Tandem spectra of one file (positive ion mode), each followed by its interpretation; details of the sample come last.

Scan(id="S1", precursor=507.1495, mz=[345.095, 346.099, 330.072, 312.061, 284.066, 347.100, 331.074, 163.037, 313.064], i=[100, 21, 12, 9, 3, 3, 2, 2, 1], label=["C18H17O7+ (C6H10O5 lost)", "", "", "", "", "", "", "", ""])
Call: Tentatively COc1cc(-c2cc(=O)c3c(O)c(OC)c(OC)cc3o2)ccc1OC1OC(CO)C(O)C(O)C1O or a related isomer (C24H26O12, [M+H]+). Class: Flavonoids. Retention time: 273 s.

Scan(id="S2", precursor=313.1628, mz=[135.114, 107.083, 93.068, 91.052, 136.117, 125.020, 97.027, 108.087, 153.015, 109.098, 119.083, 105.068, 302.040, 153.124, 120.091, 94.071, 133.046, 159.062, 79.053, 147.092, 99.042, 115.038], i=[100, 46, 21, 9, 8, 6, 5, 5, 5, 5, 5, 5, 4, 3, 2, 2, 2, 2, 1, 1, 1, 1], label=["C10H15+ (C6H10O6 lost)", "C8H11+", "C7H9+", "C7H7+", "", "", "C5H5O2+", "", "C7H5O4+ (C9H20O2 lost)", "", "C9H11+ (C7H14O6 lost)", "C8H9+", "", "", "", "", "", "", "", "", "", ""])
Call: Ion formula probably C16H25O6+. Retention time: 260 s.

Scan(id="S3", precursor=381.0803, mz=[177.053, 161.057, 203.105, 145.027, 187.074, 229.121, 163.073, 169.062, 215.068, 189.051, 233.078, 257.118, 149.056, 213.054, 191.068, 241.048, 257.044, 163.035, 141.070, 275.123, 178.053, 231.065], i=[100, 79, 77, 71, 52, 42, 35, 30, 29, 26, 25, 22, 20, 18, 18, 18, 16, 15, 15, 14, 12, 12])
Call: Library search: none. Candidate ion formulas, none certain: C18H21O5S2+ (score 0.34, explains 97%); C14H21O10S+ (score 0.09, explains 93%). Retention time: 225 s.

Scan(id="S4", precursor=317.1352, mz=[147.041, 153.015, 137.058, 119.048, 239.071, 165.016, 147.079, 245.044, 135.080, 301.035, 273.038, 211.075, 258.085, 151.075, 123.042, 109.099, 253.085, 210.063, 221.056, 165.070, 217.048, 185.092], i=[100, 68, 41, 23, 17, 14, 14, 14, 13, 13, 12, 12, 12, 11, 11, 11, 11, 11, 10, 10, 9, 9], label=["C9H7O2+ (C9H14O3 lost)", "C7H5O4+ (C11H16O lost)", "C8H9O2+ (C10H12O3 lost)", "C8H7O+ (C10H14O4 lost)", "", "C8H5O4+ (C10H16O lost)", "C10H11O+ (C8H10O4 lost)", "C13H9O5+ (C5H12 lost)", "C9H11O+ (C9H10O4 lost)", "", "", "C14H11O2+ (C4H10O3 lost)", "", "C9H11O2+ (C9H10O3 lost)", "C7H7O2+ (C11H14O3 lost)", "C8H13+", "C16H13O3+ (C2H8O2 lost)", "", "C15H9O2+ (C3H12O3 lost)", "", "C12H9O4+ (C6H12O lost)", "C13H13O+ (C5H8O4 lost)"])
Call: Ion formula probably C18H21O5+. This scan alone may not settle the call. Retention time: 211 s.

Scan(id="S5", precursor=597.2183, mz=[233.079, 181.046, 167.069, 417.152, 263.090, 153.015, 287.053, 413.216, 234.083, 271.059, 387.141, 121.025, 205.084, 418.158, 399.136, 221.080, 187.075, 107.049, 182.048, 235.094, 85.027, 191.068], i=[100, 88, 88, 58, 22, 21, 21, 17, 16, 14, 14, 14, 13, 13, 13, 12, 12, 12, 9, 9, 9, 8], label=["C13H13O4+", "C9H9O4+", "C9H11O3+", "C22H25O8+ (C6H12O6 lost)", "C14H15O5+", "", "C15H11O6+", "C21H33O8+ (C7H4O6 lost)", "", "C15H11O5+", "C21H23O7+", "", "C12H13O3+", "", "C22H23O7+ (C6H14O7 lost)", "C12H13O4+", "", "C7H7O+", "", "C13H15O4+", "C4H5O2+", "C11H11O3+"])
Call: Tentatively COc1cc(C(=O)C2COC(c3cc(OC)c(OC4OC(CO)C(O)C(O)C4O)c(OC)c3)C2CO)cc(OC)c1O or a related isomer (C28H36O14, [M+H]+). Class: Lignan glycosides. Retention time: 241 s.

Scan(id="S6", precursor=409.1122, mz=[177.052, 145.026, 178.056, 149.057, 117.031, 299.054, 146.030, 189.054, 161.057, 154.120, 331.080, 300.062, 289.067, 407.204, 275.091, 359.073, 303.083, 273.042, 271.057, 224.167, 157.026, 288.063], i=[100, 49, 11, 10, 7, 7, 7, 4, 4, 3, 3, 3, 2, 2, 2, 2, 2, 2, 2, 2, 2, 2], label=["C10H9O3+", "C9H5O2+", "", "C9H9O2+", "C8H5O+", "C16H11O6+ (C3H10O4 lost)", "", "C11H9O3+", "C10H9O2+", "", "", "", "", "", "", "", "", "", "", "", "", ""])
Call: Ion formula probably C19H21O10+. Retention time: 257 s.
Candidates for C19H20O10 [M+H]+, with the chance of each: COC(=O)C1CC(OC(=O)C=Cc2ccc(O)c(OC)c2)(C(=O)O)CCC(=O)O1, p=0.15; other, p=0.85

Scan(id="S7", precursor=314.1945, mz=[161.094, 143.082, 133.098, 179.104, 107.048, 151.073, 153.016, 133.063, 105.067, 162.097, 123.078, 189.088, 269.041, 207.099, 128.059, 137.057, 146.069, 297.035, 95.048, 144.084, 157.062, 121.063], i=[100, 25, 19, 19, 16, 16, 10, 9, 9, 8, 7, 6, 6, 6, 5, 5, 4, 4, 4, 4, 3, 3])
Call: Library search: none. Candidate ion formulas, none certain: C16H28NO5+ (score 0.69, explains 76%). If C16H28NO5+: fragment formulas: 179.104 C11H15O2+, 161.094 C11H13O+, 153.016 C7H5O4+, 151.073 C9H11O2+, 143.082 C11H11+, 137.057 C8H9O2+, 133.098 C10H13+, 133.063 C9H9O+, 123.078 C8H11O+, 107.048 C7H7O+, 105.067 C8H9+. Retention time: 228 s.

Scan(id="S8", precursor=331.1529, mz=[149.057, 177.089, 205.084, 223.094, 137.060, 109.026, 121.063, 161.094, 294.168, 187.073, 151.072, 179.105, 123.042, 149.094, 159.078, 227.105, 163.073, 150.056, 170.116, 183.100, 178.091, 133.098], i=[100, 74, 47, 41, 41, 35, 35, 34, 31, 26, 22, 21, 21, 21, 20, 19, 18, 17, 17, 15, 15, 14], label=["C9H9O2+ (C10H14O3 lost)", "C11H13O2+ (C8H10O3 lost)", "C12H13O3+ (C7H10O2 lost)", "C12H15O4+ (C7H8O lost)", "C8H9O2+ (C11H14O3 lost)", "C6H5O2+", "C8H9O+", "C11H13O+ (C8H10O4 lost)", "", "C12H11O2+ (C7H12O3 lost)", "C9H11O2+ (C10H12O3 lost)", "C11H15O2+ (C8H8O3 lost)", "C7H7O2+", "C10H13O+ (C9H10O4 lost)", "C11H11O+ (C8H12O4 lost)", "C15H15O2+ (C4H8O3 lost)", "C10H11O2+ (C9H12O3 lost)", "", "", "C10H15O3+ (C9H8O2 lost)", "", "C10H13+ (C9H10O5 lost)"])
Call: Ion C19H23O5+, likely [M+H]+ of C19H22O5; structure open. Retention time: 207 s.
Candidates for C19H22O5 [M+H]+, with the chance of each: Fragransol B, COc1cc(C2Oc3c(OC)cc(CCO)cc3C2C)ccc1O, p=0.15; other, p=0.85

Scan(id="S9", precursor=379.1375, mz=[161.058, 203.104, 187.073, 215.068, 189.052, 233.079, 229.121, 191.069, 163.073, 175.074, 162.062, 169.064, 213.052, 257.115, 159.078, 231.102, 163.037, 145.062, 257.044, 137.057, 204.111, 188.078], i=[100, 68, 60, 36, 29, 28, 25, 24, 23, 17, 16, 14, 14, 13, 12, 11, 10, 9, 8, 8, 8, 8], label=["C10H9O2+", "C13H15O2+ (C6H8O6 lost)", "C12H11O2+ (C7H12O6 lost)", "C13H11O3+ (C6H12O5 lost)", "C11H9O3+ (C8H14O5 lost)", "C13H13O4+ (C6H10O4 lost)", "C15H17O2+ (C4H6O6 lost)", "C11H11O3+ (C8H12O5 lost)", "C10H11O2+", "C11H11O2+", "", "C12H9O+", "C13H9O3+ (C6H14O5 lost)", "C16H17O3+ (C3H6O5 lost)", "C11H11O+", "", "C9H7O3+", "C10H9O+", "", "C8H9O2+", "", ""])
Call: Ion C19H23O8+, likely [M+H]+ of C19H22O8; structure open. Retention time: 232 s.

Scan(id="S10", precursor=303.2301, mz=[169.099, 133.099, 147.115, 155.083, 211.145, 143.083, 199.146, 131.084, 197.130, 225.162, 183.115, 119.083, 105.068, 157.098, 141.068, 145.099, 267.210, 209.130, 117.068, 129.068, 171.114, 185.131], i=[100, 84, 70, 54, 48, 43, 36, 33, 32, 31, 31, 28, 27, 26, 26, 24, 24, 20, 20, 19, 19, 18], label=["", "C10H13+ (C10H18O2 lost)", "C11H15+ (C9H16O2 lost)", "C12H11+ (C8H20O2 lost)", "", "C11H11+ (C9H20O2 lost)", "C15H19+ (C5H12O2 lost)", "C10H11+ (C10H20O2 lost)", "", "C17H21+ (C3H10O2 lost)", "", "C9H11+ (C11H20O2 lost)", "C8H9+ (C12H22O2 lost)", "C12H13+ (C8H18O2 lost)", "C11H9+ (C9H22O2 lost)", "C11H13+ (C9H18O2 lost)", "C20H27+ (2 H2O lost)", "", "C9H9+ (C11H22O2 lost)", "C10H9+ (C10H22O2 lost)", "C13H15+ (C7H16O2 lost)", "C14H17+ (C6H14O2 lost)"])
Call: Ion formula C20H31O2+; adduct and structure open. Retention time: 317 s.

Scan(id="S11", precursor=437.2502, mz=[437.249, 377.229, 435.236, 375.213, 378.232, 359.219, 419.234, 271.166, 145.100, 121.099, 376.215, 153.017, 360.222, 137.094, 420.242, 93.067, 175.146, 135.076], i=[100, 33, 17, 11, 9, 7, 4, 3, 3, 3, 3, 2, 2, 2, 2, 2, 2, 2], label=["precursor", "", "", "", "", "", "C22H36NaO6+ (H2O lost)", "C16H24NaO2+ (C6H14O5 lost)", "C11H13+", "C9H13+", "", "C7H5O4+", "", "C9H13O+", "", "", "", "C7H12NaO+"])
Call: Ion formula probably C22H38NaO7+. Retention time: 314 s.

Scan(id="S12", precursor=631.1672, mz=[177.052, 145.026, 178.056, 149.056, 629.314, 146.030, 289.055, 287.058, 117.031, 363.249, 179.058, 145.097, 163.037, 119.085, 288.062, 451.329], i=[100, 18, 12, 4, 3, 3, 2, 2, 2, 1, 1, 1, 1, 1, 1, 1], label=["C10H9O3+", "C9H5O2+", "", "", "", "", "", "", "", "", "", "", "", "", "", ""])
Call: Ion formula probably C28H32NaO15+. Another ion of the same compound would help confirm this. Retention time: 275 s.

Scan(id="S13", precursor=435.1254, mz=[301.069, 435.126, 391.135, 349.124, 302.072, 392.138, 286.044, 271.041, 186.061, 350.128, 433.258, 303.072, 331.113, 373.121, 393.135, 291.085, 109.026, 287.053, 185.038, 433.217, 181.048, 227.055], i=[100, 60, 57, 17, 16, 13, 12, 6, 4, 4, 3, 3, 3, 2, 2, 2, 2, 2, 2, 2, 2, 2], label=["C16H13O6+ (C3H11NaO4 lost)", "precursor", "C18H24NaO8+ (CO2 lost)", "", "", "", "", "", "", "", "", "", "", "", "", "", "", "", "", "", "", ""])
Call: Ion C19H24NaO10+, likely [M+Na]+ of C19H24O10; structure open. This scan alone may not settle the call. Retention time: 270 s.
Candidates for C19H24O10 [M+Na]+, with the chance of each: C=CCc1ccc(OC2OC(COC(=O)CC(=O)O)C(O)C(O)C2O)c(OC)c1, p=0.31; other, p=0.69

Scan(id="S14", precursor=407.0964, mz=[293.043, 267.063, 283.058, 163.037, 311.052, 239.067, 321.038, 339.049, 139.037, 301.069, 265.048, 177.017, 295.057, 315.081, 255.064, 268.065, 297.040, 294.048, 177.052, 205.046, 137.022, 211.073], i=[100, 99, 62, 59, 55, 40, 39, 39, 34, 33, 32, 22, 20, 20, 20, 19, 18, 18, 17, 17, 14, 14], label=["C17H9O5+ (C2H10O5 lost)", "C16H11O4+ (C3H8O6 lost)", "C16H11O5+ (C3H8O5 lost)", "C9H7O3+", "C17H11O6+ (C2H8O4 lost)", "C15H11O3+ (C4H8O7 lost)", "", "C18H11O7+ (CH8O3 lost)", "C7H7O3+", "C16H13O6+ (C3H6O4 lost)", "C16H9O4+ (C3H10O6 lost)", "C9H5O4+", "C17H11O5+ (C2H8O5 lost)", "C17H15O6+ (C2H4O4 lost)", "C15H11O4+ (C4H8O6 lost)", "", "", "", "C10H9O3+", "C11H9O4+", "C7H5O3+", "C14H11O2+ (C5H8O8 lost)"])
Call: Ion formula probably C19H19O10+. Retention time: 231 s.

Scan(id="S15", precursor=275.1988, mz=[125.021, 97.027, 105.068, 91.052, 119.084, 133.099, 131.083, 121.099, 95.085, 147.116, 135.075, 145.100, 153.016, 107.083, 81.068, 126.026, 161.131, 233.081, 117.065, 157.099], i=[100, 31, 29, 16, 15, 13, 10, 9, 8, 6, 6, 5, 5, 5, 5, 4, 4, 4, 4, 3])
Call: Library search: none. Formula: undetermined. Small ions: 147.116 C11H15+, 95.085 C7H11+. Retention time: 301 s.

Scan(id="S16", precursor=391.2083, mz=[391.209, 163.073, 389.195, 135.078, 373.192, 375.220, 149.093, 107.083, 109.102, 211.145, 165.092, 107.048], i=[100, 11, 7, 5, 3, 3, 2, 2, 2, 2, 2, 2], label=["precursor", "C10H11O2+", "", "C9H11O+", "", "", "C10H13O+", "C8H11+", "", "C16H19+ (C6H12O6 lost)", "", "C7H7O+"])
Call: Ion formula probably C22H31O6+. Retention time: 302 s.
Candidates for C22H30O6 [M+H]+, with the chance of each: Neoquassin, COC1=CC(C)C2CC3OC(O)CC4C(C)=C(OC)C(=O)C(C2(C)C1=O)C34C, p=0.46; other, p=0.54

Scan(id="S17", precursor=311.1471, mz=[141.016, 93.068, 135.115, 107.083, 159.027, 113.022, 119.084, 147.042, 105.066, 136.118, 142.021, 91.052, 293.138, 131.080, 171.115, 147.078, 109.100, 109.065, 143.020, 94.072], i=[100, 37, 33, 25, 14, 11, 9, 8, 7, 7, 6, 6, 6, 5, 5, 5, 5, 5, 5, 4], label=["C6H5O4+ (C10H18O2 lost)", "C7H9+", "C10H15+ (C6H8O6 lost)", "C8H11+", "C6H7O5+ (C10H16O lost)", "C5H5O3+ (C11H18O3 lost)", "C9H11+ (C7H12O6 lost)", "C9H7O2+ (C7H16O4 lost)", "", "", "", "C7H7+", "C16H21O5+ (H2O lost)", "", "C13H15+ (C3H8O6 lost)", "C10H11O+ (C6H12O5 lost)", "C8H13+", "C7H9O+", "", ""])
Call: Ion formula probably C16H23O6+. Retention time: 288 s.

Scan(id="S18", precursor=181.1203, mz=[107.084, 135.115, 93.068, 163.109, 105.068, 121.099, 91.053, 181.120, 145.098, 119.083, 121.063, 79.053, 95.084, 130.076, 139.072, 111.042, 136.118, 107.047, 108.088, 135.078, 117.068, 153.125], i=[100, 100, 56, 52, 49, 47, 46, 38, 29, 27, 26, 20, 18, 15, 14, 10, 9, 8, 7, 7, 7, 7], label=["C8H11+ (C3H6O2 lost)", "C10H15+ (CH2O2 lost)", "C7H9+ (C4H8O2 lost)", "C11H15O+ (H2O lost)", "C8H9+ (C3H8O2 lost)", "C9H13+ (C2H4O2 lost)", "C7H7+ (C4H10O2 lost)", "precursor", "", "C9H11+ (C2H6O2 lost)", "C8H9O+ (C3H8O lost)", "C6H7+ (C5H10O2 lost)", "C7H11+ (C4H6O2 lost)", "", "", "C6H7O2+ (C5H10 lost)", "", "C7H7O+ (C4H10O lost)", "", "C9H11O+ (C2H6O lost)", "C9H9+ (C2H8O2 lost)", "C10H17O+ (CO lost)"])
Call: Likely Dihydroactinidiolide, CC1(C)CCCC2(C)OC(=O)C=C12 (C11H16O2, [M+H]+). Retention time: 310 s.
Candidates for C11H16O2 [M+H]+, with the chance of each: Dihydroactinidiolide, CC1(C)CCCC2(C)OC(=O)C=C12, p=0.80; other, p=0.20

Scan(id="S19", precursor=352.1720, mz=[352.173, 153.016, 107.047, 308.180, 197.042, 255.014, 273.029, 334.161, 218.991, 154.016, 237.005, 165.016, 198.046, 163.038, 145.098, 166.021, 232.972, 268.995, 292.182, 147.040, 188.988, 225.005], i=[100, 36, 14, 11, 7, 6, 6, 5, 5, 5, 5, 5, 5, 4, 4, 4, 3, 3, 3, 3, 2, 2], label=["precursor", "C7H5O4+ (C9H22NNaO2 lost)", "", "C15H27NNaO4+ (CO2 lost)", "C9H9O5+ (C7H18NNaO lost)", "", "", "C16H25NNaO5+ (H2O lost)", "", "", "", "C8H5O4+ (C8H22NNaO2 lost)", "", "C9H7O3+ (C7H20NNaO3 lost)", "", "", "", "", "", "C7H8NaO2+", "", ""])
Call: Ion C16H27NNaO6+, likely [M+Na]+ of C16H27NO6; structure open. Another ion of the same compound would help confirm this. Retention time: 208 s.

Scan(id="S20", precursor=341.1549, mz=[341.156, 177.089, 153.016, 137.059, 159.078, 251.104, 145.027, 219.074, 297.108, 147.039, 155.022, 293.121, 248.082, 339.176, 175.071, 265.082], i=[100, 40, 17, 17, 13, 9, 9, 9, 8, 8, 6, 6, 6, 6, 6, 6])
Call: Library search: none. Formula: undetermined. Retention time: 228 s.

Scan(id="S21", precursor=333.2045, mz=[333.205, 331.078, 175.073, 301.031, 316.056, 298.045, 255.135, 291.158, 163.109, 203.105, 189.090, 149.093, 191.103, 133.099, 213.124, 159.079, 171.076, 147.080, 217.119, 297.181, 95.084, 227.142], i=[100, 19, 15, 14, 13, 11, 7, 7, 7, 7, 6, 6, 6, 5, 5, 5, 4, 4, 4, 4, 4, 4], label=["precursor", "", "C11H11O2+ (C9H18O2 lost)", "", "", "", "C17H19O2+ (C3H10O2 lost)", "C17H23O4+ (C3H6 lost)", "C11H15O+ (C9H14O3 lost)", "C13H15O2+ (C7H14O2 lost)", "C12H13O2+ (C8H16O2 lost)", "C10H13O+ (C10H16O3 lost)", "C12H15O2+ (C8H14O2 lost)", "C10H13+", "C15H17O+ (C5H12O3 lost)", "C11H11O+ (C9H18O3 lost)", "", "C10H11O+ (C10H18O3 lost)", "C14H17O2+ (C6H12O2 lost)", "C20H25O2+ (2 H2O lost)", "C7H11+", "C16H19O+ (C4H10O3 lost)"])
Call: Ion formula probably C20H29O4+. Retention time: 299 s.

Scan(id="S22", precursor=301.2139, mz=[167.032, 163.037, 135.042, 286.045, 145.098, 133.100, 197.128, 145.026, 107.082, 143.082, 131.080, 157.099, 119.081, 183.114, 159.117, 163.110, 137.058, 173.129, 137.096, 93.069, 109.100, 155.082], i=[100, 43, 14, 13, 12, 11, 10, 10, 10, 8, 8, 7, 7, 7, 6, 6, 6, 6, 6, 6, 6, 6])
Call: Ion formula probably C20H29O2+. Some main peaks are unassigned, so the spectrum may be mixed. Retention time: 315 s.

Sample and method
Source given for the study: food metagenome
Acquired on: maXis
Sample metadata: method: dilution 1x; material: Mediterranean Oregano Leaves
Study: GFOP - subsets - Qemistree
MassIVE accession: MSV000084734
